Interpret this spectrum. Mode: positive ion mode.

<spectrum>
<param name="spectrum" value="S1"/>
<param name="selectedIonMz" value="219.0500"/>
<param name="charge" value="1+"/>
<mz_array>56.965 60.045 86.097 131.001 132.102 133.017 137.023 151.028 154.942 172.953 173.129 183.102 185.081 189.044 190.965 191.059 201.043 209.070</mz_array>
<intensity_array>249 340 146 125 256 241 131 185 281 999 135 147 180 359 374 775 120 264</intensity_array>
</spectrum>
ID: Tentative composition C7H8N4NaO3+. This ion alone may not settle the call. Much of the strong signal is not assigned to this ion. Retention time: 0.7 min.

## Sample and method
Sample origin: Homo sapiens
Acquired on: Q Exactive
Run details: extract: ethanol-water (9:1); material: oral cavity; method: C18 positive ESI, Q Exactive; clinical group: healthy
Project: Amerindians UrbanizationGradient
